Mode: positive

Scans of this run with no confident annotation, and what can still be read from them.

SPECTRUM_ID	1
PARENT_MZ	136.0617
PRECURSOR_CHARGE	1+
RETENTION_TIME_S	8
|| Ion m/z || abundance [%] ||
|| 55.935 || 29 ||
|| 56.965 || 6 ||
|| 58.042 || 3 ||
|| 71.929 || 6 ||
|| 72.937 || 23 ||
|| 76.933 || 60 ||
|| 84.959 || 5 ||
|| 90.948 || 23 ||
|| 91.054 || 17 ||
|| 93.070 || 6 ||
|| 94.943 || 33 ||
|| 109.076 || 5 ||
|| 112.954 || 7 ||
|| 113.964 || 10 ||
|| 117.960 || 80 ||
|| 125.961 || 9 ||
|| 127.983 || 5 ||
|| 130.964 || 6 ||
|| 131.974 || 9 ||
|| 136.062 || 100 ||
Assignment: Ion formula probably C5H6N5+. A better scan would help confirm this. Some main peaks are unassigned, so the spectrum may be mixed.

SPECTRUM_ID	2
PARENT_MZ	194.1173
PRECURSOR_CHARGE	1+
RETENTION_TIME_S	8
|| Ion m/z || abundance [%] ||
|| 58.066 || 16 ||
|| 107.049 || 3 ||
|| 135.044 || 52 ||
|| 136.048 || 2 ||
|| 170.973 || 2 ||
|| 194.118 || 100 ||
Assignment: [M]+ of C11H16NO2; best candidate, uncertain: (4-carboxyphenyl)methyl-trimethylazanium, C[N+](C)(C)Cc1ccc(C(=O)O)cc1.
Peaks:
m/z 58.066 C3H8N+ (C8H8O2 lost)
m/z 107.049 C7H7O+ (C4H9NO lost)
m/z 135.044 C8H7O2+ (C3H9N lost)
m/z 194.118 C11H16NO2+ (precursor)
Candidates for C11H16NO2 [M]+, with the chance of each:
(4-carboxyphenyl)methyl-trimethylazanium, C[N+](C)(C)Cc1ccc(C(=O)O)cc1 0.58
(3-carboxyphenyl)methyl-trimethylazanium, C[N+](C)(C)Cc1cccc(C(=O)O)c1 0.06
not listed 0.36

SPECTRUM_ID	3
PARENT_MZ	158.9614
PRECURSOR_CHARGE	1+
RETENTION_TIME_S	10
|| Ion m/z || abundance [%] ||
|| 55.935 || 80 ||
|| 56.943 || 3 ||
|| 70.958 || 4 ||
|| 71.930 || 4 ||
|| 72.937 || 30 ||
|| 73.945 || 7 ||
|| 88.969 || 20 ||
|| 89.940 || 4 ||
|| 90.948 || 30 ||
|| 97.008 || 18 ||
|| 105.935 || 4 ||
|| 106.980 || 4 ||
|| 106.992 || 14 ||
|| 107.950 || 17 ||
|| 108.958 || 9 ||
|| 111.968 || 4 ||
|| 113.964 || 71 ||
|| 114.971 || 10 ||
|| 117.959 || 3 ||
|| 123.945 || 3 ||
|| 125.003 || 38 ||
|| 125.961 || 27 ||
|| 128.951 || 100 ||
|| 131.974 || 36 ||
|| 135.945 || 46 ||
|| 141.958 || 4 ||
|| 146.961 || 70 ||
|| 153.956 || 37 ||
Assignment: Reads as inorganic or metal-containing ion.

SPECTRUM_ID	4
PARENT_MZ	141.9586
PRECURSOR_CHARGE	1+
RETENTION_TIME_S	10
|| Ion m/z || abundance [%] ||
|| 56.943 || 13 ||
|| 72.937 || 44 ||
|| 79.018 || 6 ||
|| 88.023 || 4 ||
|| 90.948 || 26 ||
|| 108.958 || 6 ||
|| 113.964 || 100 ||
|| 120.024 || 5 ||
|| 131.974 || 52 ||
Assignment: Reads as inorganic or metal-containing ion.

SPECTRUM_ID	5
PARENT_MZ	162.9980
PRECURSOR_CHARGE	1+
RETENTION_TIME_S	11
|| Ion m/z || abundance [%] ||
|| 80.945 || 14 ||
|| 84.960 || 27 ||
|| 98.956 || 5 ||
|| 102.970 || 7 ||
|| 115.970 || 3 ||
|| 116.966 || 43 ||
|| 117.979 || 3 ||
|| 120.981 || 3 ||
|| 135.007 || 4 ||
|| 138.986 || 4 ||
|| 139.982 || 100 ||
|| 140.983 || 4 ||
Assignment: Reads as inorganic or metal-containing ion. A better scan would help confirm this.

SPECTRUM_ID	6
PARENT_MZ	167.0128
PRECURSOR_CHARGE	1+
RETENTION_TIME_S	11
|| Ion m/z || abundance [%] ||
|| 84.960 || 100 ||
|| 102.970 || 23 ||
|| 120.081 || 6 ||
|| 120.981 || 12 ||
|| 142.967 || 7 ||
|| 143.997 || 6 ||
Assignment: Likely calcium adduct ion: CaC5H7N2O2+.

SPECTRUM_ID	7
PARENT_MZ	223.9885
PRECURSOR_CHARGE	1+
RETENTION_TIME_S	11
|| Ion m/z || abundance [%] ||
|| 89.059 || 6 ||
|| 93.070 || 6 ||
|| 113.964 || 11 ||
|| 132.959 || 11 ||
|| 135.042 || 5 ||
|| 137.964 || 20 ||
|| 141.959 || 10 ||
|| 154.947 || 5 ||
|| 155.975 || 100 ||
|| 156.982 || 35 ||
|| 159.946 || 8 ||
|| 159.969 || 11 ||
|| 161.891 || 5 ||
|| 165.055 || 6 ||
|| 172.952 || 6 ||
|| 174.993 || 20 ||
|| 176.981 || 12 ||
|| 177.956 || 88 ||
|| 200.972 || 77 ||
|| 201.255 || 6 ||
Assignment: Reads as inorganic or metal-containing ion.

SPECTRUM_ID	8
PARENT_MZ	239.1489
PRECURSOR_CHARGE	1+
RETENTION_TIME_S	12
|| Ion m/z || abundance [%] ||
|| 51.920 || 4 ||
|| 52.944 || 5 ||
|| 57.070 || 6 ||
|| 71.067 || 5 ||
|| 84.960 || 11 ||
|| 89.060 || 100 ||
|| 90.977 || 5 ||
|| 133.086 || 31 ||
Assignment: Likely pentaethylene glycol, OCCOCCOCCOCCOCCO (C10H22O6, [M+H]+). Class: Organooxygen compounds.
Peaks:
m/z 57.070 C4H9+ (C6H14O6 lost)
m/z 89.060 C4H9O2+ (*CCOCCO)
m/z 133.086 C6H13O3+ (*CCOCCOCCO)
Candidates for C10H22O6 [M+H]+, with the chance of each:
pentaethylene glycol, OCCOCCOCCOCCOCCO 0.75
not listed 0.25

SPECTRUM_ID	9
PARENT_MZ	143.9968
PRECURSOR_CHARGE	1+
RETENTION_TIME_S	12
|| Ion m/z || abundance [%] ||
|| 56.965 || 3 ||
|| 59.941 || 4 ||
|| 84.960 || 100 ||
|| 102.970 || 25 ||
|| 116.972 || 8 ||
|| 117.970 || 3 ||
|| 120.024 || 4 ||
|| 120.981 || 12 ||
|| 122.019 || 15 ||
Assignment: Reads as inorganic or metal-containing ion.

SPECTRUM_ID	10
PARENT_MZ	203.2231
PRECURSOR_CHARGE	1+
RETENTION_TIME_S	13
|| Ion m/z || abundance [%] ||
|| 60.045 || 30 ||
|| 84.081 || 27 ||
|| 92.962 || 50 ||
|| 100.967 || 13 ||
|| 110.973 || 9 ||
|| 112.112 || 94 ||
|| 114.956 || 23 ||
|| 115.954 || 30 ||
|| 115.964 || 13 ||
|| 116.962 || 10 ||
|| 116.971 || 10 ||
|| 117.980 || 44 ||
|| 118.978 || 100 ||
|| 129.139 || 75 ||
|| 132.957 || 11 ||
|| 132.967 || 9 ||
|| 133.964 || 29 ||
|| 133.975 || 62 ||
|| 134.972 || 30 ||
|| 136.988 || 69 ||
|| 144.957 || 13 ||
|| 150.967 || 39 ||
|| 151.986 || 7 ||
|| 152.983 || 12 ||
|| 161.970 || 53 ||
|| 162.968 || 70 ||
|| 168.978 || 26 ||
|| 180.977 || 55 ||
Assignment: Ion formula probably C10H27N4+. Some main peaks are unassigned, so the spectrum may be mixed.

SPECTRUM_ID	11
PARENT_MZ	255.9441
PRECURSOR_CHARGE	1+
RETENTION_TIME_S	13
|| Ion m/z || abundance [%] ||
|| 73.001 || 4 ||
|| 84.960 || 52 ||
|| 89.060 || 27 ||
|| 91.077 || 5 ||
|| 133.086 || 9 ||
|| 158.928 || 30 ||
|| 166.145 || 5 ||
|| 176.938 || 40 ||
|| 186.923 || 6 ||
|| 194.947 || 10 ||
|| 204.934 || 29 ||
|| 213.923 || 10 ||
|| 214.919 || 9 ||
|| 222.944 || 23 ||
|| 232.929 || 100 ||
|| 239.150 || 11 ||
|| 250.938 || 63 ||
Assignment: Reads as inorganic or metal-containing ion.

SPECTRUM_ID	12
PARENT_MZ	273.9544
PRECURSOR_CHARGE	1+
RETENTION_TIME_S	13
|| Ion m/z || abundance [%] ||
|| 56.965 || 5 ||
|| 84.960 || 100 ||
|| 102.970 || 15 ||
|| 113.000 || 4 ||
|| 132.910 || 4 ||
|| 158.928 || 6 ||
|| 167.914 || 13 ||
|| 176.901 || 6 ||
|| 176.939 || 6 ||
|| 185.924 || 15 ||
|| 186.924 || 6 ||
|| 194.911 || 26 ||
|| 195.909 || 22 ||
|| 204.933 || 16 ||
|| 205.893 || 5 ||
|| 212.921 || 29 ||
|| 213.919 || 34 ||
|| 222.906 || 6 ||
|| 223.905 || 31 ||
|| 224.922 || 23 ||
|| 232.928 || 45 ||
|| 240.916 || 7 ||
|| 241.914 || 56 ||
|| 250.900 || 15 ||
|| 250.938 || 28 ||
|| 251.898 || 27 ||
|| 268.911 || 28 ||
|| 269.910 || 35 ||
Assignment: Reads as inorganic or metal-containing ion.

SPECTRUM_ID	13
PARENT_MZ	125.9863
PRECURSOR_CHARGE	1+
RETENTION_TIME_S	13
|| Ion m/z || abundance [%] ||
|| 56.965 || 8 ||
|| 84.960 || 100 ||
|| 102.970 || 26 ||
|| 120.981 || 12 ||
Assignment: Likely calcium adduct ion: CaC3H4NO2+.

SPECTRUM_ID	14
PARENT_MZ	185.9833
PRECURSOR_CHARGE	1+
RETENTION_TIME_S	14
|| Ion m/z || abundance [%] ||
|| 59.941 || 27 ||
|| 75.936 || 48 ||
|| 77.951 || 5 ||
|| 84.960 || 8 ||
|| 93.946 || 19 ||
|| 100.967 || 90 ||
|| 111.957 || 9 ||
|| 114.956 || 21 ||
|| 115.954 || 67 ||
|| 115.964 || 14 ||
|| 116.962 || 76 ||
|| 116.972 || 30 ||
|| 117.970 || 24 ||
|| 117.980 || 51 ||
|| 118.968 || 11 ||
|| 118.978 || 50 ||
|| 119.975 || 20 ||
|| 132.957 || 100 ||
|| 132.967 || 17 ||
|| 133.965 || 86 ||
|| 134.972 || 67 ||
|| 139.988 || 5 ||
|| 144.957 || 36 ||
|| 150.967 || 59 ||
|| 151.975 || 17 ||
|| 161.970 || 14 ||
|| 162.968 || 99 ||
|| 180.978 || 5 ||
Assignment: Reads as inorganic or metal-containing ion.

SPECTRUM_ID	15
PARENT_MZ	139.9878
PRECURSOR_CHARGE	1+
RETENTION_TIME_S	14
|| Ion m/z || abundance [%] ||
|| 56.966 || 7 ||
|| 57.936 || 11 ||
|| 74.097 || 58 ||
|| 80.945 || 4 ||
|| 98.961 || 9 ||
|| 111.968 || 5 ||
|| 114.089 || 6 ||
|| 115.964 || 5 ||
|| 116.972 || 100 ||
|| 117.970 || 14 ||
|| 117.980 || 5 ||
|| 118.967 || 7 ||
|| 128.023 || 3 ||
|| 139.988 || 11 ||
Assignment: Reads as inorganic or metal-containing ion.

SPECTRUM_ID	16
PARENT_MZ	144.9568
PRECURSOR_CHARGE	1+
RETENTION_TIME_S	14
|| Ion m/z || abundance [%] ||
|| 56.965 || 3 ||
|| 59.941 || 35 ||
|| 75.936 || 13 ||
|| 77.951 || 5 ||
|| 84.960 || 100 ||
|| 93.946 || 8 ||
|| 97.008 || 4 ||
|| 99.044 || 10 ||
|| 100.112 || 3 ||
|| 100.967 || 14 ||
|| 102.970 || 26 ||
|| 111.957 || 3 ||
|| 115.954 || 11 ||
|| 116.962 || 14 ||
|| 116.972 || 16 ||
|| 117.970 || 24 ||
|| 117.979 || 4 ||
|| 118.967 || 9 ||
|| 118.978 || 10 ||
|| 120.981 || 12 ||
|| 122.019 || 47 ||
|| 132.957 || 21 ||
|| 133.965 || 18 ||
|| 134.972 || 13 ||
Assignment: Reads as inorganic or metal-containing ion.

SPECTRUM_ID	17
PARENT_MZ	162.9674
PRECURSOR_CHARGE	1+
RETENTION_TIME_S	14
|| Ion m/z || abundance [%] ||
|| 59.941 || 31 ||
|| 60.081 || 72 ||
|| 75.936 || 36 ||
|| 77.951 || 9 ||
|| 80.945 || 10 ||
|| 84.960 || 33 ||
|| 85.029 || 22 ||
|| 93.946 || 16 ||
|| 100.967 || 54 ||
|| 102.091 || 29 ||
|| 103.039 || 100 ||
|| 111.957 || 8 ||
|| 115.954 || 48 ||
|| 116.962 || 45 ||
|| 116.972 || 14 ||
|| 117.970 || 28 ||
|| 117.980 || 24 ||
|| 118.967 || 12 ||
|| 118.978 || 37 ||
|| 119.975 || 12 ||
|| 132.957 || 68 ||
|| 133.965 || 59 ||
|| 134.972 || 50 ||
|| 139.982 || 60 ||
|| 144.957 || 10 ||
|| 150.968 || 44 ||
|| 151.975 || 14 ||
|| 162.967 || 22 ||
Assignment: Reads as inorganic or metal-containing ion.

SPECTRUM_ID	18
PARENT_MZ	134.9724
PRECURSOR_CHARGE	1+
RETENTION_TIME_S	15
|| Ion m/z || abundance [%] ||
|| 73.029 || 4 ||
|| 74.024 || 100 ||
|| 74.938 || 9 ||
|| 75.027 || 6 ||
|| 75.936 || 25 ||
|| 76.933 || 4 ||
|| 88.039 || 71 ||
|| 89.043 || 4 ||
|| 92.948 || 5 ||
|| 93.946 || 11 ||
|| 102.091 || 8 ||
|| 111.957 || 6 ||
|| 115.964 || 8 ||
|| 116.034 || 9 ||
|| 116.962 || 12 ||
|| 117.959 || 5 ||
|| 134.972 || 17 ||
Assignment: Precursor loses H2O to 116.962. No formula scored well. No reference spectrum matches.

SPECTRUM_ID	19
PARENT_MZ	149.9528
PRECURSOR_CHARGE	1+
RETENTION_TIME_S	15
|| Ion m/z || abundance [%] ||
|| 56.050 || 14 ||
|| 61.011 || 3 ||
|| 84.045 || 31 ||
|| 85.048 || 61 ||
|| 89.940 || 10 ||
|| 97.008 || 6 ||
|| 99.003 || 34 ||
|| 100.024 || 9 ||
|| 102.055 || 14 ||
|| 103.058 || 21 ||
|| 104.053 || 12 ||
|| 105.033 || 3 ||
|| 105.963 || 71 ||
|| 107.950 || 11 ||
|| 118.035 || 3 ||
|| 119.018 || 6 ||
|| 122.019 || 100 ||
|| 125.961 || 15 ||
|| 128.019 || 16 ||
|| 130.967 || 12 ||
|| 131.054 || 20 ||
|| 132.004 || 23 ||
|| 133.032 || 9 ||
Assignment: Precursor loses CO2 to 105.963. No formula scored well. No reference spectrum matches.
